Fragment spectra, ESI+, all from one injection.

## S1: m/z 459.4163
79.055 20 C6H7+
84.046 38 C4H6NO+
114.094 24 C6H12NO+
121.102 18 C9H13+
138.055 17 C7H8NO2+
166.080 18
177.162 17 C8H21N2O2+
195.179 31
212.206 28
230.213 100 C13H28NO2+
-> Ion C26H55N2O4+, likely [2M+H]+ of C13H27NO2; structure open. Another ion of the same compound would help confirm this. tR 2.8 min.

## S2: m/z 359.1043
86.099 28 C5H12N+
88.023 74 C3H6NS+
95.052 42 C6H7O+
120.081 56 C8H10N+
132.050 22 C5H10NOS+
136.062 44 C4H10NO4+
142.087 100 C7H12NO2+
190.959 22 C5H4O4PS+
261.130 74 C11H21N2O3S+
262.136 29
-> Ion C11H24N2O7PS+, likely [M+H]+ of C11H23N2O7PS; structure open. tR 0.8 min.
Structure candidates for C11H23N2O7PS [M+H]+, most likely first: Phosphopantetheine, CC(C)(COP(=O)(O)O)C(O)C(=O)NCCC(=O)NCCS: 46% | CC(C)(CO)C(OP(=O)(O)O)C(=O)NCCC(=O)NCCS: 6% | 4'-Phosphopantetheine, CC(C)(COO[PH](=O)O)C(O)C(=O)NCCC(=O)NCCS: 5% | not listed: 43%

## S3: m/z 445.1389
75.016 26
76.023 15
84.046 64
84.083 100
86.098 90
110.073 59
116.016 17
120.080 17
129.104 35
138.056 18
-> Low-mass fragments fit 86.098 C5H12N+, 84.083 C5H10N+, 84.046 C4H6NO+. No confident formula. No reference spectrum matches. tR 2.2 min.

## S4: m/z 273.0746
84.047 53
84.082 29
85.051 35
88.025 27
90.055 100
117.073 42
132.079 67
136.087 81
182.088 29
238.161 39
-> Low-mass fragments fit 90.055 C3H8NO2+, 84.082 C5H10N+, 84.047 C4H6NO+. No confident formula. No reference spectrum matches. tR 2.3 min.

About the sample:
Sample origin: Mus musculus
Mass spectrometer: maXis
Material: heart tissue
Health: uninfected control
Title: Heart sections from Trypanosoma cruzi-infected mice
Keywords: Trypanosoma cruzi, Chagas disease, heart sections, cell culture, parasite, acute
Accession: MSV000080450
